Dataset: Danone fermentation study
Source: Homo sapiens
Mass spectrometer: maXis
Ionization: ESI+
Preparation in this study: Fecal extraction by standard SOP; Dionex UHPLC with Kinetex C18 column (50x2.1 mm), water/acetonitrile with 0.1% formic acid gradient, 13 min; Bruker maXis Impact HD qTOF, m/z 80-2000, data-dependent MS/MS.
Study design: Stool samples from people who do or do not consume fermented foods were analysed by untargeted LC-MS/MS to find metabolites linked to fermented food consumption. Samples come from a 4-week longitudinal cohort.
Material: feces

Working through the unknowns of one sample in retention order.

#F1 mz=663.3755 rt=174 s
strong (>30%): 663.376 [precursor]
medium (5-30%): 206.117 [C12H16NO2+] 222.112 [C12H16NO3+] 277.191 [C16H25N2O2+]
weak (<5%): 293.186 [C16H25N2O3+] 207.122 351.180 221.127 646.359 441.239 [C25H33N2O5+] 515.317 353.192 [C26H25O+] 278.197 497.312 [C28H41N4O4+ (loss of C9H10O3)]
Annotation: Ion C37H51N4O7+, likely [M+H]+ of C37H50N4O7; structure open. Confidence 0.85.
Candidates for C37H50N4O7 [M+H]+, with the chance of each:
  O=C(CCc1ccc(O)cc1)NCCCNCCCCN(CCCNC(=O)CCc1ccc(O)c(O)c1)C(=O)CCc1ccc(O)cc1 (in silico): 17%
  other: 83%

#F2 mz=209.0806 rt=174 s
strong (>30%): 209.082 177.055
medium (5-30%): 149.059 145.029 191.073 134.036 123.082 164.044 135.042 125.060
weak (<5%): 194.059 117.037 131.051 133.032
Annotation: Precursor loses CH4O to 177.055, C2H4O2 to 149.059. Low-mass fragments fit 125.060 C7H9O2+. No formula scored well. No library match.

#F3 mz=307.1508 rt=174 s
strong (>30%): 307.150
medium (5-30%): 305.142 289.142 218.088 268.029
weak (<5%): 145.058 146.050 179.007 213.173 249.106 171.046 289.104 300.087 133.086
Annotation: Ion formula probably C15H24NaO5+. A better scan would help confirm this.

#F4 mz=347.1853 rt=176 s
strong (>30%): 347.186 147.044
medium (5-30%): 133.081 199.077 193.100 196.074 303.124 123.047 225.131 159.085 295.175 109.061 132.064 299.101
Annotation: Ion formula C20H27O5+; adduct and structure open.

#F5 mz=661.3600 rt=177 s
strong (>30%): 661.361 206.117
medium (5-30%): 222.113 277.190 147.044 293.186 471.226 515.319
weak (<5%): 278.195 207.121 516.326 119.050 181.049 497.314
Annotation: Formula candidates: C37H49N4O7+ (score 0.12, explains 100%). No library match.

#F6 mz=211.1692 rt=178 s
strong (>30%): 149.059 211.168 [precursor] 175.149 [C13H19+ (loss of 2 H2O)] 135.117 [C10H15+ (loss of C3H8O2)] 109.101 [C8H13+ (loss of C5H10O2)] 193.160 [C13H21O+ (loss of H2O)] 105.033 137.096 [C9H13O+ (loss of C4H10O)]
medium (5-30%): 151.112 [C10H15O+ (loss of C3H8O)] 151.150 95.085 [C7H11+ (loss of C6H12O2)] 119.086 133.100 149.133 [C11H17+ (loss of C2H6O2)]
Annotation: Ion formula C13H23O2+; adduct and structure open. Possibly formed in the source. Confidence 0.99.

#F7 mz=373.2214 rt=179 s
strong (>30%): 211.169 [C13H23O2+ (loss of C6H10O5)]
medium (5-30%): 193.158 [C13H21O+ (loss of C6H12O6)] 135.115 212.171 109.101 [C8H13+] 175.148 [C13H19+ (loss of C6H14O7)] 151.148 [C11H19+] 119.086 [C9H11+] 137.095 179.071 [C10H11O3+ (loss of C9H22O4)] 123.081 [C8H11O+]
weak (<5%): 95.084 133.102
Annotation: [M+H]+ of C19H32O7; a weak lead is CC1=C(CCC(C)OC2OC(CO)C(O)C(O)C2O)C(C)(C)CC(=O)C1 or something close to it. Confidence 0.55.
Candidates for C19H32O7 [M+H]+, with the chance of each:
  CC1=C(CCC(C)OC2OC(CO)C(O)C(O)C2O)C(C)(C)CC(=O)C1: 55%
  other: 45%

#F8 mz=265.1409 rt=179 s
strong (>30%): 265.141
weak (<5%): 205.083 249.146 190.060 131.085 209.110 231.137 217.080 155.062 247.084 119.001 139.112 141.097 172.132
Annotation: Ion formula probably C13H22NaO4+.

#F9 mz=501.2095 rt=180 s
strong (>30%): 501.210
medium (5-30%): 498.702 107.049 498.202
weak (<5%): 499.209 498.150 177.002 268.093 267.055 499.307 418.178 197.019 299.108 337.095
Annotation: Ion formula probably C25H34NaO9+. A better scan would help confirm this.

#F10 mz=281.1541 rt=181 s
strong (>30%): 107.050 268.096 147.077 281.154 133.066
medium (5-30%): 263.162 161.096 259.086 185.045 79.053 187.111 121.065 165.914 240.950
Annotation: Ion formula probably C19H21O2+.

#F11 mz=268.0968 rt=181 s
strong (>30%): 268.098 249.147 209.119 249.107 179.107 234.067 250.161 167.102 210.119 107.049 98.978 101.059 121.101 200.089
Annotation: Ion formula probably C16H14NO3+. A better scan would help confirm this.

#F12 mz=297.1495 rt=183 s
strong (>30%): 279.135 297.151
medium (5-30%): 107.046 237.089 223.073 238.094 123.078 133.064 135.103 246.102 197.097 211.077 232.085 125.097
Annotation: Ion formula C19H21O3+; adduct and structure open. A better scan would help confirm this.

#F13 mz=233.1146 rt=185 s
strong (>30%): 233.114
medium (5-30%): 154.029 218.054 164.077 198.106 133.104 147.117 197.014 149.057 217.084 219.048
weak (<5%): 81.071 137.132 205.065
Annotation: Ion formula probably C12H18NaO3+. A better scan would help confirm this.

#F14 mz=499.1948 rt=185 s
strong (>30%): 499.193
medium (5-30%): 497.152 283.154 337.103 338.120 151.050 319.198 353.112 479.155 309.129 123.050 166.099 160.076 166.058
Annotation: Ion formula probably C25H32NaO9+. This ion alone may not settle the call.

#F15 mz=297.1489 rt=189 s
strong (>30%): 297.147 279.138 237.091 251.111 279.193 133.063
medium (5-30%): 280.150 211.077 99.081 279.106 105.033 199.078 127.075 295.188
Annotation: Ion formula C19H21O3+; adduct and structure open. Some main peaks are unassigned, so the spectrum may be mixed.
